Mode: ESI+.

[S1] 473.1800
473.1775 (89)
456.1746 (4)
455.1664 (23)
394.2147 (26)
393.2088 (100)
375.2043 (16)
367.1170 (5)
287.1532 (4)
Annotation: Mass differences fit H3PO4 to 375.2043. No formula scored well. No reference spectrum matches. Observed at 1.4 min.

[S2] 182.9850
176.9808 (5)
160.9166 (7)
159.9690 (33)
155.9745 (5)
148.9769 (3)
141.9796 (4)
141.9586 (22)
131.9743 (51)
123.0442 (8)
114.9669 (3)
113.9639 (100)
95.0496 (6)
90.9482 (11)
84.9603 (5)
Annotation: Likely inorganic or metal-containing ion. Observed at 1.5 min.

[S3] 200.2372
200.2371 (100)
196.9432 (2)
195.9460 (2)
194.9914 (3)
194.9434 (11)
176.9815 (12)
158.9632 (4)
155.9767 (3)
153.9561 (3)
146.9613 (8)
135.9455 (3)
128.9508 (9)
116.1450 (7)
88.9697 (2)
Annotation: Likely inorganic or metal-containing ion. Observed at 1.5 min.

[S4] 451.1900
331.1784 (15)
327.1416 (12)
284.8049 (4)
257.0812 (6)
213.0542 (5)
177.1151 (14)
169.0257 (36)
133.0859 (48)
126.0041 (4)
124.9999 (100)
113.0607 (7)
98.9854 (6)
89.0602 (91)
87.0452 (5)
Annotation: Small ions: 113.0607 C6H9O2+, 89.0602 C4H9O2+. No formula scored well. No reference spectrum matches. Observed at 1.5 min.

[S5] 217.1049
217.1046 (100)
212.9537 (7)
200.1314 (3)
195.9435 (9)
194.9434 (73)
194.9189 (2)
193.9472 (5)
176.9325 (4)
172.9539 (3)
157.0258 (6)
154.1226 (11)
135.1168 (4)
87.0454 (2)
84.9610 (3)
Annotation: Likely inorganic or metal-containing ion. Observed at 1.5 min.

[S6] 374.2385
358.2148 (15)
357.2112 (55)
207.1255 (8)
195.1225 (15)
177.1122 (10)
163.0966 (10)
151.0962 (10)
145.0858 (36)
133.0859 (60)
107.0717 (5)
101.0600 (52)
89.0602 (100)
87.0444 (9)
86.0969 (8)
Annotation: Tentatively 1,3-bis[2-[2-(2-hydroxyethoxy)ethoxy]ethoxy]propan-2-ol, OCCOCCOCCOCC(O)COCCOCCOCCO or a related isomer (C15H32O9, [M+NH4]+). Likely class: Glycerolipids. Observed at 1.5 min.
Peak formulas, by exact mass: 357.2112 C15H33O9+ | 195.1225 C8H19O5+ | 163.0966 C7H15O4+ | 151.0962 C6H15O4+ | 145.0858 C7H13O3+ | 101.0600 C5H9O2+ | 89.0602 C4H9O2+ | 87.0444 C4H7O2+
Chance of each structure for C15H32O9 [M+NH4]+: 1,3-bis[2-[2-(2-hydroxyethoxy)ethoxy]ethoxy]propan-2-ol, OCCOCCOCCOCC(O)COCCOCCOCCO, p=0.32 | OCCOCCOCC(COCCOCCO)OCCOCCO, p=0.07 | OCCOCCOCCOCCOCCOCCOCC(O)CO, p=0.04 | not listed, p=0.57

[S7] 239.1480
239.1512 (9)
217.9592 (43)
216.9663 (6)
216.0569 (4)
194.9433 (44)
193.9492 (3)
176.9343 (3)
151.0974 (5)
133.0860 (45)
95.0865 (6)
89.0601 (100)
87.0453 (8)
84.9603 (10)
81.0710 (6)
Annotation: [M+H]+ of C10H22O6; probably pentaethylene glycol, OCCOCCOCCOCCOCCO or a near isomer. Observed at 1.5 min.
Peak formulas, by exact mass: 239.1512 precursor | 151.0974 C6H15O4+ | 95.0865 C7H11+ | 89.0601 C4H9O2+ | 81.0710 C6H9+
Chance of each structure for C10H22O6 [M+H]+: pentaethylene glycol, OCCOCCOCCOCCOCCO, p=0.37 | not listed, p=0.63

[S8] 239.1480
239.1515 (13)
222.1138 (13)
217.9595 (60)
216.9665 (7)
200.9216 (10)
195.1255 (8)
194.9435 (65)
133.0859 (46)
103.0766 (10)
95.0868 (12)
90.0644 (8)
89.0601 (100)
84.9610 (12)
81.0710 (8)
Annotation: [M+H]+ of C10H22O6; probably pentaethylene glycol, OCCOCCOCCOCCOCCO or a near isomer. Observed at 1.4 min.

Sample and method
Sample origin: Homo sapiens
Acquired on: Q Exactive
Preparation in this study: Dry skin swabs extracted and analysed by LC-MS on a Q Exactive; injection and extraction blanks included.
Material: skin swab, left hip (dry swab)
Clinical group: pre rupture
Time: 0 days since placement
Study: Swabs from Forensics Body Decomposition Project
Tags: Corpse, Swab, Decomposition
